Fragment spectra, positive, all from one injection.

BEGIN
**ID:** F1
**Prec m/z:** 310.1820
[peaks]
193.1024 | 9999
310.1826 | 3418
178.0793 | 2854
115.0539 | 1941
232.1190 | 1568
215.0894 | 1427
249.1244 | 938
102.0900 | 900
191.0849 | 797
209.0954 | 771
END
Not annotated. RT 3.1 min.

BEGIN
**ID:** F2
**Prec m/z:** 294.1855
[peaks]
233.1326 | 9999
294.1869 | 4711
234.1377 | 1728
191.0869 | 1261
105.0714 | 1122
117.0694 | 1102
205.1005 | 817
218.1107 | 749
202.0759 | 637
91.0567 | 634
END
Ion formula C20H24NO+; adduct and structure open. This scan alone may not settle the call. Estimated probability 0.94. RT 3.2 min.
Peak formulas, by exact mass: 117.0694 = C9H9+ (loss of C11H15NO); 205.1005 = C16H13+ (loss of C4H11NO); 233.1326 = C18H17+ (loss of C2H7NO); 294.1869 = C20H24NO+ (precursor)

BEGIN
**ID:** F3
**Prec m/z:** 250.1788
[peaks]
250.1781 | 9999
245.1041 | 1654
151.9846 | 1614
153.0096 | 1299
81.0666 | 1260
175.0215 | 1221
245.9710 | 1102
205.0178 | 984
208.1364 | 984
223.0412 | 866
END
Ion formula C13H25NNaO2+; adduct and structure open. Another ion of the same compound would help confirm this. RT 3.5 min.

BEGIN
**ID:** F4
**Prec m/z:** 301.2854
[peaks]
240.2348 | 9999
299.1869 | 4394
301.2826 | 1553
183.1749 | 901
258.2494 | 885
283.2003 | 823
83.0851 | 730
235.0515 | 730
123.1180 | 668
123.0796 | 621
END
Tentative composition C17H37N2O2+. Much of the strong signal is not assigned to this ion. RT 3.6 min.

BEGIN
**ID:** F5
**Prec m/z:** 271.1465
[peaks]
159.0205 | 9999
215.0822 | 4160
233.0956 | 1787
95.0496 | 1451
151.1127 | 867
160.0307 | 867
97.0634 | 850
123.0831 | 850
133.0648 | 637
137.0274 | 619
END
Fragments with one fitting formula: 95.0496 C6H7O+. Formula candidates: C14H24O3P+, score 0.12. RT 3.6 min.

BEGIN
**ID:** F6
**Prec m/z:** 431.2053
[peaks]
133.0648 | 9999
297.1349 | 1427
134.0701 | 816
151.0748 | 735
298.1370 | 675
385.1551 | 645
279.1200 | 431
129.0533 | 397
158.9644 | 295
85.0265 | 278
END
Tentative composition C24H31O7+. This scan alone may not settle the call. Estimated probability 0.69. RT 3.9 min.
Peak formulas, by exact mass: 133.0648 = C9H9O+; 151.0748 = C9H11O2+

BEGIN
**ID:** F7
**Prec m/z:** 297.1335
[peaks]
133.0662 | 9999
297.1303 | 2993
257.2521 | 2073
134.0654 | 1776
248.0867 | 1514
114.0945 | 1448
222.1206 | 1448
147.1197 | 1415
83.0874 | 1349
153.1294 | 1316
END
No confident match or formula. RT 3.9 min.

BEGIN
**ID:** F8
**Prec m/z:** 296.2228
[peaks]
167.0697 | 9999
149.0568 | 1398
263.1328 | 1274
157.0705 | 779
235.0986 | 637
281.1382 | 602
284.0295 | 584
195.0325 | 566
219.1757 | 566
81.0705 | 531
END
Tentative composition C17H30NO3+. Estimated probability 0.84. RT 4.5 min.
Peak formulas, by exact mass: 81.0705 = C6H9+; 167.0697 = C9H11O3+ (loss of C8H19N)

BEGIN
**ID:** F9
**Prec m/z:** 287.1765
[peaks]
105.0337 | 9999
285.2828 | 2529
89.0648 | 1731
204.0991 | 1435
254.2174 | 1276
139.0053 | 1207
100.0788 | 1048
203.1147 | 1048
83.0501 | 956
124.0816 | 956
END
Tentative composition C17H23N2O2+. This scan alone may not settle the call. RT 4.5 min.

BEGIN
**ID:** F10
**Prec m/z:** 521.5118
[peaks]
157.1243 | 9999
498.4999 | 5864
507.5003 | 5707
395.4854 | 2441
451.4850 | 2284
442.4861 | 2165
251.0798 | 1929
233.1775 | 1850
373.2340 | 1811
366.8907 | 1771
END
No confident match or formula. RT 4.6 min.

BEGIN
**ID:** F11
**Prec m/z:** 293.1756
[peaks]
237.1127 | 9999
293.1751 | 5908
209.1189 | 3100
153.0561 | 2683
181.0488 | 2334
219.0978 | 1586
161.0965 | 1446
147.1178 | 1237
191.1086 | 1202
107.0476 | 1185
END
C17H25O4+; most likely C17H24O4 as [M+H]+. No structure assigned. This scan alone may not settle the call. Estimated probability 0.71. RT 5.0 min.
Peak formulas, by exact mass: 161.0965 = C11H13O+ (loss of C6H12O3); 181.0488 = C9H9O4+ (loss of C8H16); 237.1127 = C13H17O4+ (loss of C4H8); 293.1751 = C17H25O4+ (precursor)

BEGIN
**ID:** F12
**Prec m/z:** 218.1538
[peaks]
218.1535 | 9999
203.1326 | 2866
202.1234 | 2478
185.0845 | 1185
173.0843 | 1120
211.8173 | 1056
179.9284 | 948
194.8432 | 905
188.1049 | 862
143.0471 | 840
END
C14H20NO+; most likely C14H19NO as [M+H]+. No structure assigned. RT 5.0 min.

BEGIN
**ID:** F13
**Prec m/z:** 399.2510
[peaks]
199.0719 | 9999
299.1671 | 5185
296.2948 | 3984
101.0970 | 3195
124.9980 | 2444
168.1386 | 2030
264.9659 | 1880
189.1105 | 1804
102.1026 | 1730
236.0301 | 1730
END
[M+H]+ of C18H39O7P; best candidate, uncertain: Tri(butoxyethyl)phosphate, CCCCOCCOP(=O)(OCCOCCCC)OCCOCCCC. Much of the strong signal is not assigned to this ion. RT 5.1 min.

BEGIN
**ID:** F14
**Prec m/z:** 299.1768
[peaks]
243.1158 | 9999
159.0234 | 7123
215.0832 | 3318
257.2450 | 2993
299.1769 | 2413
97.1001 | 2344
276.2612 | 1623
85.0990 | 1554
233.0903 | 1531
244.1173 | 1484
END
Fragments with one fitting formula: 97.1001 C7H13+. RT 5.2 min.

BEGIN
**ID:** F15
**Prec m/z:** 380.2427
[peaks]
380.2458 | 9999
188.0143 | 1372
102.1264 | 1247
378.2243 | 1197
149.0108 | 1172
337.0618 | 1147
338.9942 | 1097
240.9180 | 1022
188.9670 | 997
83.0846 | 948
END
Fragments with one fitting formula: 83.0846 C6H11+. RT 5.3 min.

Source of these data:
Instrument: maXis
Run type: blank
Study: AMG 500 09202016
